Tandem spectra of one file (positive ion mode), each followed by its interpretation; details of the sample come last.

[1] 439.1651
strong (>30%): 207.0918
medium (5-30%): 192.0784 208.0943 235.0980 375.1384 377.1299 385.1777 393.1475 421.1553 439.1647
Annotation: Tentatively CC(O)CCc1nc(Cl)c(CO)n1Cc1ccc(-c2ccccc2-c2nn[nH]n2)cc1 or a related isomer (C22H23ClN6O2, [M+H]+). Class: Azoles. Observed at 2.8 min.
Peak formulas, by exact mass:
- 192.0784 C8H15ClNO2+
- 235.0980 C13H16ClN2+
- 439.1647 precursor
Candidates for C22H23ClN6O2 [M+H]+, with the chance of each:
- CC(O)CCc1nc(Cl)c(CO)n1Cc1ccc(-c2ccccc2-c2nn[nH]n2)cc1 (11%)
- CCCC(O)c1nc(Cl)c(CO)n1Cc1ccc(-c2ccccc2-c2nn[nH]n2)cc1 (6%)
- not listed (83%)

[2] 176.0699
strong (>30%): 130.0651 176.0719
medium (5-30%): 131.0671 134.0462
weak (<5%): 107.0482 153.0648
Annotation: Tentative composition C10H10NO2+. This scan alone may not settle the call. Observed at 2.7 min.
Peak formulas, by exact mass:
- 130.0651 C9H8N+ (CH2O2 lost)
- 176.0719 precursor

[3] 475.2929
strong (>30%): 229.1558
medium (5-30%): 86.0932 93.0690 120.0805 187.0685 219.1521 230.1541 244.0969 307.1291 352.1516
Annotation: Tentative composition C25H39N4O5+. This scan alone may not settle the call. Observed at 2.7 min.
Peak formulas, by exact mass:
- 93.0690 C7H9+
- 120.0805 C8H10N+
- 229.1558 C14H19N3+•

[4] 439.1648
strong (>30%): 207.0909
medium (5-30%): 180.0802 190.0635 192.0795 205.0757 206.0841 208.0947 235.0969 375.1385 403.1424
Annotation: C22H24ClN6O2+; most likely C22H23ClN6O2 as [M+H]+. No structure assigned. Class: Azoles. Observed at 3.0 min.
Peak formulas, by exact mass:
- 180.0802 C13H10N+
- 190.0635 C14H8N+
- 192.0795 C14H10N+
- 205.0757 C14H9N2+
- 206.0841 C13H15Cl+•
- 207.0909 C14H11N2+
- 235.0969 C14H11N4+
- 403.1424 C22H20ClN6+ (2 H2O lost)
Candidates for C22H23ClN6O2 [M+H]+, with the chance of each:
- CC(O)CCc1nc(Cl)c(CO)n1Cc1ccc(-c2ccccc2-c2nn[nH]n2)cc1 (6%)
- CCCC(O)c1nc(Cl)c(CO)n1Cc1ccc(-c2ccccc2-c2nn[nH]n2)cc1 (4%)
- not listed (90%)

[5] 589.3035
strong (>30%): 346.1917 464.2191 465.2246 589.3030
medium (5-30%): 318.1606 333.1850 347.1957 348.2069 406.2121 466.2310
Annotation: C33H41N4O6+; most likely C33H40N4O6 as [M+H]+. No structure assigned. Class: Tetrapyrroles and derivatives. Observed at 3.1 min.
Peak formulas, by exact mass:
- 318.1606 C22H22O2+•
- 346.1917 C24H26O2+•
- 464.2191 C31H30NO3+ (C2H11N3O3 lost)
- 465.2246 C28H33O6+ (C5H8N4 lost)
- 466.2310 C26H32N3O5+ (C7H9NO lost)
- 589.3030 precursor
Candidates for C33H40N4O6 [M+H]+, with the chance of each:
- CC=C1C(=CC2=NC(=Cc3[nH]c(CC4NC(=O)C(CC)=C4C)c(C)c3CCC(=O)O)C(CCC(=O)O)=C2C)NC(=O)C1C (in silico) (10%)
- not listed (90%)

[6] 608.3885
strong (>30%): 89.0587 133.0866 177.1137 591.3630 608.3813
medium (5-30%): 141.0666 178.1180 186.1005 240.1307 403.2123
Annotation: The ion is C26H58NO14+. This scan alone may not settle the call. Observed at 2.6 min.

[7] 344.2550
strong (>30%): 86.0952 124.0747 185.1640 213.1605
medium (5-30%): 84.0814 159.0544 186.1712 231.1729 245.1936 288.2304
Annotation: Tentative composition C17H34N3O4+. This scan alone may not settle the call. Observed at 2.6 min.
Peak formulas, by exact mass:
- 84.0814 C5H10N+
- 86.0952 C5H12N+
- 124.0747 C7H10NO+
- 159.0544 C9H7N2O+ (C8H27NO3 lost)
- 185.1640 C10H21N2O+ (C7H13NO3 lost)
- 231.1729 C16H23O+ (CH11N3O3 lost)
Candidates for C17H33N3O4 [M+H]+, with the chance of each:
- Val-Ile-Ile, CCC(C)C(NC(=O)C(NC(=O)C(N)C(C)C)C(C)CC)C(=O)O (6%)
- Leu-Val-Ile, CCC(C)C(NC(=O)C(NC(=O)C(N)CC(C)C)C(C)C)C(=O)O (6%)
- Ile-Val-Ile, CCC(C)C(N)C(=O)NC(C(=O)NC(C(=O)O)C(C)CC)C(C)C (4%)
- Val-Ile-Leu, CCC(C)C(NC(=O)C(N)C(C)C)C(=O)NC(CC(C)C)C(=O)O (4%)
- Ile-Val-Leu, CCC(C)C(N)C(=O)NC(C(=O)NC(CC(C)C)C(=O)O)C(C)C (3%)
- not listed (77%)

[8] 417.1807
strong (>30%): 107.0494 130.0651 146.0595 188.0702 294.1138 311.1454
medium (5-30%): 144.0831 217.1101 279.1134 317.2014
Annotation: The ion is C25H25N2O4+. This scan alone may not settle the call. Observed at 2.8 min.

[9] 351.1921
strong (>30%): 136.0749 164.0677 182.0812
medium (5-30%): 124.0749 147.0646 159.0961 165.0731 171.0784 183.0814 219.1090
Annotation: Tentative composition C18H27N2O5+. Observed at 2.8 min.
Peak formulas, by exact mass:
- 124.0749 C7H10NO+
- 136.0749 C8H10NO+
- 147.0646 C6H11O4+
- 182.0812 C9H12NO3+ (C9H15NO2 lost)

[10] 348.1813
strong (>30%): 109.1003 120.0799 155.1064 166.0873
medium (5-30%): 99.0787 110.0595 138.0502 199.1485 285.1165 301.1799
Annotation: C19H26NO5+; most likely C19H25NO5 as [M+H]+. No structure assigned. Observed at 3.0 min.

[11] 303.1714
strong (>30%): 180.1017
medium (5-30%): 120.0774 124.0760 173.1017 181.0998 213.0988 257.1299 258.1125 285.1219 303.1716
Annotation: C17H23N2O3+; most likely C17H22N2O3 as [M+H]+. No structure assigned. This scan alone may not settle the call. Observed at 2.7 min.
Peak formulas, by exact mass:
- 124.0760 C7H10NO+ (C10H13NO2 lost)
- 180.1017 C10H14NO2+ (C7H9NO lost)
- 181.0998 C14H13+ (C3H10N2O3 lost)
- 258.1125 C15H16NO3+ (C2H7N lost)
- 303.1716 precursor

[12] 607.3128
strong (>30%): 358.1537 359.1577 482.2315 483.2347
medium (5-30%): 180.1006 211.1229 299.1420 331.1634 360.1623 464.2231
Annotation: Tentative composition C33H43N4O7+. Observed at 2.8 min.
Peak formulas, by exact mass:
- 180.1006 C10H14NO2+
- 211.1229 C14H15N2+
- 299.1420 C22H19O+
- 331.1634 C18H23N2O4+
- 358.1537 C22H20N3O2+
- 359.1577 C19H23N2O5+
- 464.2231 C22H32N4O7+•
- 482.2315 C31H32NO4+ (C2H11N3O3 lost)
- 483.2347 C28H35O7+ (C5H8N4 lost)

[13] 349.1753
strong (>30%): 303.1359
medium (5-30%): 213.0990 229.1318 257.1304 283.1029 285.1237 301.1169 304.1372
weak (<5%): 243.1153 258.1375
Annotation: Tentative composition C18H25N2O5+. This scan alone may not settle the call. Observed at 2.9 min.

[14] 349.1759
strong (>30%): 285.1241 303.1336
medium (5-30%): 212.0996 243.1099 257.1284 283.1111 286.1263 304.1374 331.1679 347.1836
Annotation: Tentative composition C18H25N2O5+. This scan alone may not settle the call. Observed at 2.9 min.

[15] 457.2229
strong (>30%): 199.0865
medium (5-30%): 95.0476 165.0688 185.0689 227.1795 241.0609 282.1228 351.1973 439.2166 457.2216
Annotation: Tentative composition C26H33O7+. This scan alone may not settle the call. Much of the strong signal is not assigned to this ion. Observed at 3.0 min.

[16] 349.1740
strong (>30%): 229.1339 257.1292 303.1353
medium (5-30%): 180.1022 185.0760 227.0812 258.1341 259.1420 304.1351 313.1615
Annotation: No confident match or formula. Observed at 2.9 min.

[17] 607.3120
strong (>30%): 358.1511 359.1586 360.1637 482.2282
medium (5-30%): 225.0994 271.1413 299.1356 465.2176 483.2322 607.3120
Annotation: Tentative composition C33H43N4O7+. Observed at 2.8 min.
Peak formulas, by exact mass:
- 225.0994 C11H15NO4+•
- 271.1413 C13H21NO5+•
- 299.1356 C14H21NO6+•
- 358.1511 C19H22N2O5+•
- 359.1586 C19H23N2O5+
- 607.3120 precursor

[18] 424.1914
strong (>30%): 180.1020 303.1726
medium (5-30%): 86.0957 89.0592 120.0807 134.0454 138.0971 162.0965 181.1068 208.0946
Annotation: Low-mass fragments fit 134.0454 C5H4N5+, 120.0807 C8H10N+, 89.0592 C4H9O2+, 86.0957 C5H12N+. Observed at 2.7 min.

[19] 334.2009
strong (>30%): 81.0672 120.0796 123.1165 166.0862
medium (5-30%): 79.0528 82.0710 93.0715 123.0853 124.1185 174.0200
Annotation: C19H28NO4+; most likely C19H27NO4 as [M+H]+. No structure assigned. Class: Carboxylic acids and derivatives. Observed at 3.0 min.
Peak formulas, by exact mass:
- 120.0796 C8H10N+
- 123.1165 C9H15+
- 166.0862 C9H12NO2+ (C10H16O2 lost)
Candidates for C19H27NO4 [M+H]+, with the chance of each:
- CC(CO)C1CCC(C(=O)NC(Cc2ccccc2)C(=O)O)CC1 (22%)
- CC(C)(O)C1CCC(C(=O)NC(Cc2ccccc2)C(=O)O)CC1 (10%)
- not listed (68%)

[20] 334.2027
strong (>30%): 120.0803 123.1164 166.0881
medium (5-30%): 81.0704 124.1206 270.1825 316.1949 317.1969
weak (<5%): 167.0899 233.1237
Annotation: Tentative composition C19H28NO4+. Class: Carboxylic acids and derivatives. Observed at 2.9 min.
Peak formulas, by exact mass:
- 81.0704 C6H9+
- 120.0803 C8H10N+
- 123.1164 C9H15+
- 317.1969 C19H27NO3+•
Candidates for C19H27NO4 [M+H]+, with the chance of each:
- CC(C)(O)C1CCC(C(=O)NC(Cc2ccccc2)C(=O)O)CC1 (14%)
- CC(CO)C1CCC(C(=O)NC(Cc2ccccc2)C(=O)O)CC1 (9%)
- not listed (77%)

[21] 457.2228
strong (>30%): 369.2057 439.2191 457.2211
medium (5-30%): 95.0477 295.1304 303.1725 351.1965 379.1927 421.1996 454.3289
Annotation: Tentative composition C26H33O7+. Observed at 3.1 min.

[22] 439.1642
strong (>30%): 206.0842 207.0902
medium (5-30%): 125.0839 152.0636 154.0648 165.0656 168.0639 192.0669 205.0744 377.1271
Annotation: C22H24ClN6O2+; most likely C22H23ClN6O2 as [M+H]+. No structure assigned. Class: Azoles. Observed at 2.9 min.
Peak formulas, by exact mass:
- 154.0648 C11H8N+
- 165.0656 C8H9N2O2+
- 192.0669 C13H8N2+•
- 205.0744 C14H9N2+
- 206.0842 C13H15Cl+•
- 207.0902 C14H11N2+
- 377.1271 C20H18ClN6+ (C2H6O2 lost)
Candidates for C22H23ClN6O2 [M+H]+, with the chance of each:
- CCCC(O)c1nc(Cl)c(CO)n1Cc1ccc(-c2ccccc2-c2nn[nH]n2)cc1 (30%)
- CCCCc1nc(Cl)c(C(O)O)n1Cc1ccc(-c2ccccc2-c2nn[nH]n2)cc1 (13%)
- CC(O)CCc1nc(Cl)c(CO)n1Cc1ccc(-c2ccccc2-c2nn[nH]n2)cc1 (9%)
- CCCCc1nc(Cl)c(COO)n1Cc1ccc(-c2ccccc2-c2nn[nH]n2)cc1 (5%)
- CCCCC1=NC(Cl)C(C(=O)O)N1Cc1ccc(-c2ccccc2-c2nn[nH]n2)cc1 (4%)
- not listed (39%)

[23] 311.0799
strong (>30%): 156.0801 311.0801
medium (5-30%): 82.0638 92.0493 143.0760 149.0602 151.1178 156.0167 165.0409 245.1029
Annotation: [M+H]+ of C12H14N4O4S; probably Sulfadimethoxine, COc1cc(NS(=O)(=O)c2ccc(N)cc2)nc(OC)n1 or a near isomer. This scan alone may not settle the call. Observed at 2.9 min.
Peak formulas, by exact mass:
- 82.0638 C5H8N+
- 92.0493 C6H6N+
- 156.0167 C5H4N2O4+•
- 156.0801 C11H10N+ (CH5N3O4S lost)
- 165.0409 C6H5N4O2+ (C6H10O2S lost)
- 245.1029 C12H13N4O2+ (H2O2S lost)
- 311.0801 precursor
Candidates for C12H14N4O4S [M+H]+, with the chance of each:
- Sulfadoxine, COc1ncnc(NS(=O)(=O)c2ccc(N)cc2)c1OC (30%)
- Sulfadimethoxine, COc1cc(NS(=O)(=O)c2ccc(N)cc2)nc(OC)n1 (21%)
- sulphamoprine, COc1cc(OC)nc(NS(=O)(=O)c2ccc(N)cc2)n1 (3%)
- not listed (46%)

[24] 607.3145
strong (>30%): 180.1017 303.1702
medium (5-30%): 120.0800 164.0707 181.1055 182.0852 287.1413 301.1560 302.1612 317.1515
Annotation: C33H43N4O7+; most likely C33H42N4O7 as [M+H]+. No structure assigned. Class: Tetrapyrroles and derivatives. Observed at 3.0 min.
Peak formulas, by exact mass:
- 120.0800 C8H10N+
- 164.0707 C9H10NO2+
- 180.1017 C10H14NO2+
- 287.1413 C21H19O+
- 301.1560 C20H19N3+•
- 303.1702 C17H23N2O3+
- 317.1515 C22H21O2+

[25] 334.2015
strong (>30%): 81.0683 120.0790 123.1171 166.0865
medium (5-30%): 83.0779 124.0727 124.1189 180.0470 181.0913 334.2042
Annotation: C19H28NO4+; most likely C19H27NO4 as [M+H]+. No structure assigned. Observed at 3.0 min.

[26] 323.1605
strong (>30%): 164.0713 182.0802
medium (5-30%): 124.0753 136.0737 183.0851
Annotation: C16H23N2O5+; most likely C16H22N2O5 as [M+H]+. No structure assigned. This scan alone may not settle the call. Observed at 2.6 min.
Peak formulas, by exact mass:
- 124.0753 C7H10NO+ (C9H13NO4 lost)
- 182.0802 C9H12NO3+ (C7H11NO2 lost)

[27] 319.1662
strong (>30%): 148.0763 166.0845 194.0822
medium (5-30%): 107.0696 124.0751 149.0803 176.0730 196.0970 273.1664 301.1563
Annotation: Tentative composition C17H23N2O4+. This scan alone may not settle the call. Observed at 2.8 min.

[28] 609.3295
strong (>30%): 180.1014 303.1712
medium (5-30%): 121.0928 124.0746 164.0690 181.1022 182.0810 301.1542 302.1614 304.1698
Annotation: C33H45N4O7+; most likely C33H44N4O7 as [M+H]+. No structure assigned. Class: Tetrapyrroles and derivatives. Observed at 3.0 min.
Peak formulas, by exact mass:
- 124.0746 C7H10NO+
- 180.1014 C10H14NO2+
- 182.0810 C9H12NO3+
- 301.1542 C17H21N2O3+
- 303.1712 C20H21N3+•
Candidates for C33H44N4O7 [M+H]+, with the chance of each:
- CCC1=C(C)C(Cc2[nH]c(Cc3[nH]c(CC4NC(=O)C(C)=C4CCO)c(C)c3CCC(=O)O)c(CCC(=O)O)c2C)NC1=O (30%)
- CC=C1C(=O)NC(Cc2[nH]c(Cc3[nH]c(=CC4NC(=O)C(C)C4CC)c(=CO)c3CCC(=O)O)c(CCC(=O)O)c2C)C1C (4%)
- CCC1C(=O)NC(Cc2[nH]c(Cc3[nH]c(C=C4NC(=O)C(C)C4CC)c(C)c3CCC(=O)O)c(CCC(=O)O)c2C)C1=CO (4%)
- not listed (62%)

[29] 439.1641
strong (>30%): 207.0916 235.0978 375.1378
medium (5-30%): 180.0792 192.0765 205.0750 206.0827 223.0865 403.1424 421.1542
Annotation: C22H24ClN6O2+; most likely C22H23ClN6O2 as [M+H]+. No structure assigned. Class: Azoles. Observed at 3.0 min.
Peak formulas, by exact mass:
- 180.0792 C13H10N+
- 192.0765 C9H10N3O2+
- 205.0750 C14H9N2+
- 206.0827 C14H10N2+•
- 207.0916 C14H11N2+
- 223.0865 C14H11N2O+
- 403.1424 C22H20ClN6+ (2 H2O lost)
Candidates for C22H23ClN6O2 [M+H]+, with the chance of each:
- CC(O)CCc1nc(Cl)c(CO)n1Cc1ccc(-c2ccccc2-c2nn[nH]n2)cc1 (19%)
- CCCC(O)c1nc(Cl)c(CO)n1Cc1ccc(-c2ccccc2-c2nn[nH]n2)cc1 (15%)
- not listed (66%)

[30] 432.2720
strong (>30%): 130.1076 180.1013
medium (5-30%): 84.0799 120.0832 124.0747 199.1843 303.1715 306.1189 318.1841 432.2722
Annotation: Low-mass fragments fit 84.0799 C5H10N+. Observed at 2.7 min.

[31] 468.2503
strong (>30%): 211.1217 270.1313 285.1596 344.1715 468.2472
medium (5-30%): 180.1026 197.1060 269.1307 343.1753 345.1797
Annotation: Unknown. Observed at 2.8 min.

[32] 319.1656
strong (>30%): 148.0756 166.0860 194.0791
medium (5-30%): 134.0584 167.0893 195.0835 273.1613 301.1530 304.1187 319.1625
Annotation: The ion is C17H23N2O4+. This scan alone may not settle the call. Observed at 2.8 min.

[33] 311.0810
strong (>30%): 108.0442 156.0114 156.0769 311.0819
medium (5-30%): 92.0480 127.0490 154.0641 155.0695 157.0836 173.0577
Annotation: Ranked ion formulas (unconfirmed): C12H15N4O4S+ (score 0.29, explains 53%). Low-mass fragments fit 108.0442 C6H6NO+. Observed at 2.9 min.

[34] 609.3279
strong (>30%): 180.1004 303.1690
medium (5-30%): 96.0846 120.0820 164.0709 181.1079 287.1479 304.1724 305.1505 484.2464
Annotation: Tentative composition C33H45N4O7+. Class: Tetrapyrroles and derivatives. Observed at 3.1 min.
Peak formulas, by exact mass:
- 164.0709 C9H10NO2+
- 180.1004 C10H14NO2+
- 181.1079 C8H13N4O+
- 303.1690 C17H23N2O3+
- 305.1505 C19H19N3O+•
- 484.2464 C31H34NO4+ (C2H11N3O3 lost)

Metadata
Sample origin: Homo sapiens
Mass spectrometer: maXis
Method: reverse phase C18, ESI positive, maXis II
Material: feces
Extract: methanol-water (1:1)
Clinical group: liver cirrhosis
Title: twin study
